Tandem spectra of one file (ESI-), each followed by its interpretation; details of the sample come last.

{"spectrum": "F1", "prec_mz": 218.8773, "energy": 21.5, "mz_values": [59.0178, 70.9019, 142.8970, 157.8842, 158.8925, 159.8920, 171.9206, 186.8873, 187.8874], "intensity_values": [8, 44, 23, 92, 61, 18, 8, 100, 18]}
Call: Reads as inorganic or metal-containing ion. RT = 16.7 min

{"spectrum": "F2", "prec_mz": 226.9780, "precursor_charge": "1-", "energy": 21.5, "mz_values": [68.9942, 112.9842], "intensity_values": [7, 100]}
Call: Reads as inorganic or metal-containing ion. A better scan would help confirm this. RT = 16.7 min

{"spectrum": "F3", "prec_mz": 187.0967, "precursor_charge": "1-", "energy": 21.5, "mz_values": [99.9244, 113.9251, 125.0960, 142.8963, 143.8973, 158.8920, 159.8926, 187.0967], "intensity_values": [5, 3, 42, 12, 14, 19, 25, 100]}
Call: Reads as inorganic or metal-containing ion. A better scan would help confirm this. RT = 16.7 min

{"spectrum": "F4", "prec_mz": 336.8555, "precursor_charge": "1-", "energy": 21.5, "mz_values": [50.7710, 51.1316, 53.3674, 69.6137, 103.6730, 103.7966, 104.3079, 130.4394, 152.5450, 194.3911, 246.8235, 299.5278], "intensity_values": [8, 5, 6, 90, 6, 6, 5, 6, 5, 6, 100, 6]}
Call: Reads as inorganic or metal-containing ion. A better scan would help confirm this. RT = 16.5 min

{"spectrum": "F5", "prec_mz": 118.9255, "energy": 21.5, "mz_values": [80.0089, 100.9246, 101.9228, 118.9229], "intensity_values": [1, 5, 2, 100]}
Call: Reads as inorganic or metal-containing ion. A better scan would help confirm this. RT = 16.8 min

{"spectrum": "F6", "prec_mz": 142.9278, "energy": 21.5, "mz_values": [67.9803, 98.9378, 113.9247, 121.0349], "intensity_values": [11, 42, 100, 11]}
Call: Reads as inorganic or metal-containing ion. A better scan would help confirm this. RT = 16.8 min

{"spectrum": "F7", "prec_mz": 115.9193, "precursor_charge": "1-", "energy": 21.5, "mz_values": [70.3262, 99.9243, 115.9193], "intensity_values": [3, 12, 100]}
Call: Reads as inorganic or metal-containing ion. A better scan would help confirm this. RT = 16.7 min

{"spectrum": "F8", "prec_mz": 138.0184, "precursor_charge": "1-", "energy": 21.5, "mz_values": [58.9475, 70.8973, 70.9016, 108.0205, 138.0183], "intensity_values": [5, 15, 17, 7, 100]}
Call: Reads as inorganic or metal-containing ion. A better scan would help confirm this. RT = 16.6 min

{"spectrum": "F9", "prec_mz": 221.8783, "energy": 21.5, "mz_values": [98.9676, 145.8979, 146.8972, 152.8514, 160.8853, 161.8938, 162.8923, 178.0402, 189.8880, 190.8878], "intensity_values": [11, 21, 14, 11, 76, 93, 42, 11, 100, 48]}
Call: Reads as inorganic or metal-containing ion. RT = 16.6 min

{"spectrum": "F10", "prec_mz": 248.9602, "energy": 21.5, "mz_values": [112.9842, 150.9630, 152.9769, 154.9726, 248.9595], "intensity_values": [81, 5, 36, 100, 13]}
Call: Reads as inorganic or metal-containing ion. RT = 16.6 min

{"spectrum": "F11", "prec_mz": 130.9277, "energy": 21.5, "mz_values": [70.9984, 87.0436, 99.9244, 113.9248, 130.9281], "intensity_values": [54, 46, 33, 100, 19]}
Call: Reads as inorganic or metal-containing ion. A better scan would help confirm this. The spectrum may be mixed. RT = 16.5 min

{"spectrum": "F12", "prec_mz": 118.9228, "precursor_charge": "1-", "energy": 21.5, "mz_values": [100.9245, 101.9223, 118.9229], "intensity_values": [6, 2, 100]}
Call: Reads as inorganic or metal-containing ion. A better scan would help confirm this. RT = 16.7 min

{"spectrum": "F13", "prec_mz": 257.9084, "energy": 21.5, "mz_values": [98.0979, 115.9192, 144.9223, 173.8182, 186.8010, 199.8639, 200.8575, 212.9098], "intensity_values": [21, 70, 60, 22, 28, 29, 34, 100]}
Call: Reads as inorganic or metal-containing ion. RT = 16.7 min

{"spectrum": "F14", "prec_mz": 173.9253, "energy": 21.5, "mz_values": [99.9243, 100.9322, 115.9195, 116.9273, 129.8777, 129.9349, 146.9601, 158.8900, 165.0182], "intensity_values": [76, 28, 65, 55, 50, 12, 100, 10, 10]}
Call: Reads as inorganic or metal-containing ion. RT = 16.7 min

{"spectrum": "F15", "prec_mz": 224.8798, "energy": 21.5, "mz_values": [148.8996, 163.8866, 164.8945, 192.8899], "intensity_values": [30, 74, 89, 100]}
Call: Reads as inorganic or metal-containing ion. RT = 16.7 min

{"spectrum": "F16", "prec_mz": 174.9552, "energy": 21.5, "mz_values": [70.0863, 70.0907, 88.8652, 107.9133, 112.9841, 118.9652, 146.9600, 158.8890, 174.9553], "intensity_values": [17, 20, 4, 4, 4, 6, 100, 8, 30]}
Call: Reads as inorganic or metal-containing ion. A better scan would help confirm this. RT = 16.6 min

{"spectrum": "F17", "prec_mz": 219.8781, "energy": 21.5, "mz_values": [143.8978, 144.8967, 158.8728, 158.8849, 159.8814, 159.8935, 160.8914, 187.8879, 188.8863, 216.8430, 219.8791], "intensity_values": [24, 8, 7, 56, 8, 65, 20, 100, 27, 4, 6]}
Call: Reads as inorganic or metal-containing ion. RT = 16.5 min

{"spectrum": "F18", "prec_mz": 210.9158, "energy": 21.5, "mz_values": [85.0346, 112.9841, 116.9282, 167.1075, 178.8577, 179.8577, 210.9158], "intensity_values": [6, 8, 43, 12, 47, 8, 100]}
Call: Reads as inorganic or metal-containing ion. RT = 16.7 min

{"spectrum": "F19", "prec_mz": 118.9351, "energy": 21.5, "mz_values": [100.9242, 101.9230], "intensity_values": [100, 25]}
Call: Reads as inorganic or metal-containing ion. A better scan would help confirm this. The spectrum may be mixed. RT = 16.5 min

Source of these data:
Organism or sample type: Solanum lycopersicum
Acquired on: Thermo Q Exactive Plus Orbitrap
Sample: strain: Moneymaker; extract: isopropanol/chloroform/methanol lipid extraction; treatment: control (no waterlogging); method: C30 reversed phase, negative mode; material: roots; chromatography: Reversed phase; Thermo Accucore C30 (150 x 2.1mm,2.6um)
Project: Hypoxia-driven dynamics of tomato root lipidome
